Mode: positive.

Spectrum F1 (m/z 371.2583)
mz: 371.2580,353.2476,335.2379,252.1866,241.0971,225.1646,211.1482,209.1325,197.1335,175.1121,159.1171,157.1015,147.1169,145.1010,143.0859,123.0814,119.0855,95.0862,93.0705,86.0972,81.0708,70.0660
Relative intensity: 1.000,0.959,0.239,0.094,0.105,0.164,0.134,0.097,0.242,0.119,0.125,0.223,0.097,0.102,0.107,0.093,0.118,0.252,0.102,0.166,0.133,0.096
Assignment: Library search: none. No confident formula. Losses from the precursor: 2 H2O to 335.2379. Fragments with one fitting formula: 159.1171 C12H15+, 157.1015 C12H13+, 147.1169 C11H15+, 143.0859 C11H11+, 119.0855 C9H11+, 95.0862 C7H11+, 93.0705 C7H9+, 86.0972 C5H12N+. Possible markers: 86.0972 (leucine or isoleucine immonium). Retention 199 s.

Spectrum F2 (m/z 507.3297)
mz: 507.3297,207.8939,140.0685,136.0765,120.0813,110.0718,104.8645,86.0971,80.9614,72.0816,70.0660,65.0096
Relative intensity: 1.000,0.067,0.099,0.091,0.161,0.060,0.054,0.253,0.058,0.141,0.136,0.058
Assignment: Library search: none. No confident formula. Fragments with one fitting formula: 136.0765 C8H10NO+, 120.0813 C8H10N+, 110.0718 C5H8N3+, 86.0971 C5H12N+. Possible markers: 136.0765 (tyrosine immonium), 120.0813 (phenylalanine immonium), 110.0718 (histidine immonium). Retention 200 s.

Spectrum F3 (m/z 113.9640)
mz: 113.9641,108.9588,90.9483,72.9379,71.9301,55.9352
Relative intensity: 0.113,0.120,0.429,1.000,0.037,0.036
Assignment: Probably not a sample metabolite as such: iron adduct ion, FeC2H4NO+. Confidence 0.97. Retention 200 s.

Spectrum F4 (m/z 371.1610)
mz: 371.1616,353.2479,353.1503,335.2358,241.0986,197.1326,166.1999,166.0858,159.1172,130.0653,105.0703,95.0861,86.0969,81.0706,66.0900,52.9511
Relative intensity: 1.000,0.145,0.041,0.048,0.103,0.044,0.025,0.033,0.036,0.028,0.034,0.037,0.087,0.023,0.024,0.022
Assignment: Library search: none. No confident formula. Fragments with one fitting formula: 159.1172 C12H15+, 130.0653 C9H8N+, 105.0703 C8H9+, 95.0861 C7H11+, 86.0969 C5H12N+, 81.0706 C6H9+. Possible markers: 130.0653 (indole methylene), 86.0969 (leucine or isoleucine immonium). Retention 201 s.

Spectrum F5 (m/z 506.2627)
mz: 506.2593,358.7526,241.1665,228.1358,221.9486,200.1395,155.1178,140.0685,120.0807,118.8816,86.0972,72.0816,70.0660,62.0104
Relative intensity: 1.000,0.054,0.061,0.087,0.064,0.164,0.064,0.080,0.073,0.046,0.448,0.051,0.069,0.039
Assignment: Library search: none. No confident formula. Fragments with one fitting formula: 120.0807 C8H10N+, 86.0972 C5H12N+, 72.0816 C4H10N+. Possible markers: 120.0807 (phenylalanine immonium), 86.0972 (leucine or isoleucine immonium). Retention 202 s.

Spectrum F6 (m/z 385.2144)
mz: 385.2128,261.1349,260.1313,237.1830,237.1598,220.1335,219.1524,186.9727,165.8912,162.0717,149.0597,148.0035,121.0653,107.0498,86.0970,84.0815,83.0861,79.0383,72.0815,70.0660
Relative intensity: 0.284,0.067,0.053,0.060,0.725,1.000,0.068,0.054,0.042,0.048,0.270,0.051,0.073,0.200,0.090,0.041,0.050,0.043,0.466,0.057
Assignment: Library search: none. No confident formula. Fragments with one fitting formula: 121.0653 C8H9O+, 107.0498 C7H7O+, 86.0970 C5H12N+, 72.0815 C4H10N+. Retention 202 s.

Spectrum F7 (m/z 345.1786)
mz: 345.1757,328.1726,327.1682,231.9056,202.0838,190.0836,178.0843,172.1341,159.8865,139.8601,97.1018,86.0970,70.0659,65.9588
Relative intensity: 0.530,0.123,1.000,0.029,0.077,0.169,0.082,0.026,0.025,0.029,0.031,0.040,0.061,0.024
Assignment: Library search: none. Ranked ion formulas (unconfirmed): C17H26N2NaO4+ (score 0.16, explains 56%). Losses from the precursor: H2O to 327.1682. Retention 203 s.

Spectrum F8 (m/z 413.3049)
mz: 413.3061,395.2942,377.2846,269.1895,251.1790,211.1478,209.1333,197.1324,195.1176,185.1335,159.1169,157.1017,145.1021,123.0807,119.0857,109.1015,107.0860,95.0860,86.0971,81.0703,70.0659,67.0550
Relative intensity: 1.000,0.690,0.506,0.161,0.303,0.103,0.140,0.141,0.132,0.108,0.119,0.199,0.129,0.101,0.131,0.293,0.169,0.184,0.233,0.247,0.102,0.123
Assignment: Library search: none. No confident formula. Losses from the precursor: 2 H2O to 377.2846. Fragments with one fitting formula: 159.1169 C12H15+, 157.1017 C12H13+, 145.1021 C11H13+, 123.0807 C8H11O+, 119.0857 C9H11+, 109.1015 C8H13+, 107.0860 C8H11+, 95.0860 C7H11+, 86.0971 C5H12N+, 81.0703 C6H9+, 70.0659 C4H8N+, 67.0550 C5H7+. Possible markers: 86.0971 (leucine or isoleucine immonium). Retention 204 s.

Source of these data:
Sample origin: Rattus norvegicus
Mass spectrometer: Q Exactive
Study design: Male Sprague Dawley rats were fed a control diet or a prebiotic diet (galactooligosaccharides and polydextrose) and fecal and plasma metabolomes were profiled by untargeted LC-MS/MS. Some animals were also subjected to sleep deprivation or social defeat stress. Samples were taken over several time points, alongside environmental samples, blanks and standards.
Extract: methanol-water methanol-water (1:1)
Method: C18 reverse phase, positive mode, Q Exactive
Sleep: sleep deprivation
Strain: Sprague Dawley
Treatment: prebiotic diet (GOS and polydextrose)
Time: time point 4
Material: feces
Latitude and longitude as deposited: 42.06 N, 87.67 W
Title: ONR Primary - Stool and Plasma
Tags: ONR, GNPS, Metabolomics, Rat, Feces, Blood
